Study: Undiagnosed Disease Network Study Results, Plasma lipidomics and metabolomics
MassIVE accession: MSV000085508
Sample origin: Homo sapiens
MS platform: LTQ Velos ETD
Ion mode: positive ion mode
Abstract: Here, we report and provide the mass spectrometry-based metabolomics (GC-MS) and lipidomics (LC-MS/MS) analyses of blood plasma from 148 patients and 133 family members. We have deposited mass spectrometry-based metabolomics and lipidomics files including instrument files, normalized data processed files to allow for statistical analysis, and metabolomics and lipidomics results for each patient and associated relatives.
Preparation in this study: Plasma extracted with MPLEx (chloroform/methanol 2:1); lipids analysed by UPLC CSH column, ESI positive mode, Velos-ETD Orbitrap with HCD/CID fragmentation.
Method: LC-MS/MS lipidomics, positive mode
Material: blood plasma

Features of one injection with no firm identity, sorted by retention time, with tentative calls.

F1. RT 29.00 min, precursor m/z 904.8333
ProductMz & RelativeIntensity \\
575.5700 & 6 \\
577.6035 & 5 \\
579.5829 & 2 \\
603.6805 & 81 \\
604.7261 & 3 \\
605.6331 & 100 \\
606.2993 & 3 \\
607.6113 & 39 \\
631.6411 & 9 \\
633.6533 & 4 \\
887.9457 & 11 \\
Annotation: The ion is C57H110NO6+. A better scan would help confirm this.

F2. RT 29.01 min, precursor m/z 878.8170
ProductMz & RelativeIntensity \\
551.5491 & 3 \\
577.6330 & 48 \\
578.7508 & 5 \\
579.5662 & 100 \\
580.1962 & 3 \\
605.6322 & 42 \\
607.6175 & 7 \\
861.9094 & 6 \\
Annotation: Ion formula probably C55H108NO6+. A better scan would help confirm this.

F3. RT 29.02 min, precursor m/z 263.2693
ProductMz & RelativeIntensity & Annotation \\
104.9924 & 4 &  \\
132.1385 & 100 & C7H18NO+ \\
146.1540 & 2 &  \\
Annotation: Ion formula probably C14H35N2O2+.

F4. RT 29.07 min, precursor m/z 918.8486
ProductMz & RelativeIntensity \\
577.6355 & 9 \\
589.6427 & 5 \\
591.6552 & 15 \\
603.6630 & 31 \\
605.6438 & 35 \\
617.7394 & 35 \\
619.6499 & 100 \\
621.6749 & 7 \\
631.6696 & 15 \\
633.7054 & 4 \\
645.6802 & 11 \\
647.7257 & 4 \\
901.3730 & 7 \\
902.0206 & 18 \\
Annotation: Ion formula probably C58H112NO6+. A better scan would help confirm this.

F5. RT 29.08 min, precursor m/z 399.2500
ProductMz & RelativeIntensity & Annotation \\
98.9841 & 9 & H4O4P+ \\
101.0960 & 14 & C6H13O+ (*CCOCCCC) \\
135.1172 & 10 & C10H15+ \\
143.0106 & 19 & C2H8O5P+ \\
147.1171 & 13 & C11H15+ \\
148.1206 & 9 &  \\
149.1327 & 7 & C11H17+ \\
161.1329 & 11 & C12H17+ \\
162.1364 & 9 &  \\
175.1486 & 8 & C13H19+ \\
199.0734 & 100 & C6H16O5P+ \\
244.2149 & 7 &  \\
258.2303 & 9 &  \\
299.1630 & 22 & C12H28O6P+ (*OP(=O)(OCCOCCCC)OCCOCCCC) \\
Annotation: Likely Tri(butoxyethyl)phosphate, CCCCOCCOP(=O)(OCCOCCCC)OCCOCCCC (C18H39O7P, [M+H]+). A better scan would help confirm this.
Ranked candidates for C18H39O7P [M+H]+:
0.77 Tri(butoxyethyl)phosphate, CCCCOCCOP(=O)(OCCOCCCC)OCCOCCCC
0.23 not listed

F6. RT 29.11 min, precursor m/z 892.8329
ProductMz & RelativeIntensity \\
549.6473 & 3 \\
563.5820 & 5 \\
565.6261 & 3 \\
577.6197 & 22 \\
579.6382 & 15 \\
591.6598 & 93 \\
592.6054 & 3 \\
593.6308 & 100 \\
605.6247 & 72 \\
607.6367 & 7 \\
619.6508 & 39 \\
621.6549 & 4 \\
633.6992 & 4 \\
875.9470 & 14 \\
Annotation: The ion is C56H110NO6+. A better scan would help confirm this.

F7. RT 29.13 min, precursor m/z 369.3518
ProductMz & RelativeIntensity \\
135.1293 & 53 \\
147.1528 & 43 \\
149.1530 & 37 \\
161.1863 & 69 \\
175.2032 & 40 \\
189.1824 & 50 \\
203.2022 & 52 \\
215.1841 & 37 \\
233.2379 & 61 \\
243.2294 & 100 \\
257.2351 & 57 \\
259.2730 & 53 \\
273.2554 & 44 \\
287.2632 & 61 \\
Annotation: Ion formula probably C27H45+. A better scan would help confirm this. Much of the strong signal is not assigned to this ion.

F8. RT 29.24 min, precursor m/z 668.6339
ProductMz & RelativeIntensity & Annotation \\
172.8958 & 3 &  \\
207.0952 & 3 &  \\
283.2634 & 100 & C18H35O2+ \\
311.2950 & 98 & C20H39O2+ \\
312.2964 & 5 &  \\
445.4910 & 4 &  \\
570.0729 & 3 &  \\
650.6492 & 4 &  \\
Annotation: Ion formula probably C45H82NO2+.
Ranked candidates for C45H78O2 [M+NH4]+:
0.28 CCCCCC=CCC=CCCCCCCCC(=O)OC1CCC2(C)C(CCC3C2CCC2(C)C(C(C)CCCC(C)C)CCC32)C1
0.11 CCCCCCC=CCCCCCCCC(=O)OC1CCC2(C)C(=CCC3C2CCC2(C)C(C(C)CCC(CC)C(C)C)CCC32)C1
0.06 CCCCCCCCCCCCCCCCC(=O)OC1CCC2(C)C(=CCC3C2CCC2(C)C(C(C)C=CC(C)C(C)C)CCC32)C1
0.55 not listed

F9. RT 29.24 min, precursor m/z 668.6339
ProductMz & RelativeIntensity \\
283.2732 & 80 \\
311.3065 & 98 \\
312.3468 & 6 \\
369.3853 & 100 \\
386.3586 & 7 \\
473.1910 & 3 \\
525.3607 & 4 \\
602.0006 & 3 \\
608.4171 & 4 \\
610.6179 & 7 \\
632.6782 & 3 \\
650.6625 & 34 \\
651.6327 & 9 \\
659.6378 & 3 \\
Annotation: Ion formula probably C45H82NO2+. A better scan would help confirm this. Much of the strong signal is not assigned to this ion.

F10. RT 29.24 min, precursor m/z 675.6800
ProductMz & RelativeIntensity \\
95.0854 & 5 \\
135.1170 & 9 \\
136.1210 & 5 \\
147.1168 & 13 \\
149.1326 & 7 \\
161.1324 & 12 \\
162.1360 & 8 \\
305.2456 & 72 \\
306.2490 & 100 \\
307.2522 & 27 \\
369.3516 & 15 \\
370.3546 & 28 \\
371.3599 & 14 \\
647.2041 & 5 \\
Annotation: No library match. No formula scored well. By mass alone: 161.1324 C12H17+, 149.1326 C11H17+, 147.1168 C11H15+, 135.1170 C10H15+, 95.0854 C7H11+.

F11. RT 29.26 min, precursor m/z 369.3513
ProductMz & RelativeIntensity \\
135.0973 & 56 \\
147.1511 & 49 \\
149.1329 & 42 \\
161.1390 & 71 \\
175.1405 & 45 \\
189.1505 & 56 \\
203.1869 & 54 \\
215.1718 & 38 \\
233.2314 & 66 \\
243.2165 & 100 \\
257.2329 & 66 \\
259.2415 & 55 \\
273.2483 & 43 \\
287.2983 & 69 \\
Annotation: Ion formula probably C27H45+. A better scan would help confirm this. Much of the strong signal is not assigned to this ion.

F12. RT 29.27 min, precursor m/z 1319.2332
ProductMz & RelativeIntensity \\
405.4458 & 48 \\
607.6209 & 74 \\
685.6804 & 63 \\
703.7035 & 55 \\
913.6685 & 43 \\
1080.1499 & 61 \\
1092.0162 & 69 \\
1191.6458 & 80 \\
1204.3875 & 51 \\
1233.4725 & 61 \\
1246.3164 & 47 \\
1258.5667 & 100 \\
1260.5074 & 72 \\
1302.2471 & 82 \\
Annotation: Ion formula probably C90H160NO4+. Another ion of the same compound would help confirm this.

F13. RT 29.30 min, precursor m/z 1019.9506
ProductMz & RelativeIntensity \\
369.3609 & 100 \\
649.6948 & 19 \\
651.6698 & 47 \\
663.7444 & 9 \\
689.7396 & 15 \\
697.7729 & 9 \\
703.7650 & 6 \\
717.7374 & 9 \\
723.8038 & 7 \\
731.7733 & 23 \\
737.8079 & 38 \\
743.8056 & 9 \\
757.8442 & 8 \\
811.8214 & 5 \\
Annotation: Ion formula probably C72H123O2+. A better scan would help confirm this. Much of the strong signal is not assigned to this ion.

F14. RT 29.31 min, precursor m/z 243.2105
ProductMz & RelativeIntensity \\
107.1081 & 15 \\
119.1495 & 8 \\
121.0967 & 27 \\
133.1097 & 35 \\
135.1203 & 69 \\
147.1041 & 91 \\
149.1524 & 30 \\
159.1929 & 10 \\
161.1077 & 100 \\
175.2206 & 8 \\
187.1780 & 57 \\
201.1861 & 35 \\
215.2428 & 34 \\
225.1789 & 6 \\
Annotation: The ion is C18H27+. A better scan would help confirm this. Much of the strong signal is not assigned to this ion.

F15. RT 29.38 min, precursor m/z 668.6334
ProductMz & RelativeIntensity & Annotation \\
128.0683 & 5 &  \\
162.7981 & 4 &  \\
201.9193 & 4 &  \\
208.0409 & 4 &  \\
283.2635 & 100 & C18H35O2+ \\
292.2124 & 5 &  \\
311.2946 & 93 & C20H39O2+ \\
327.8970 & 5 &  \\
378.1632 & 4 &  \\
Annotation: Tentatively the lipid CE 18:1 (C45H78O2, [M+NH4]+).
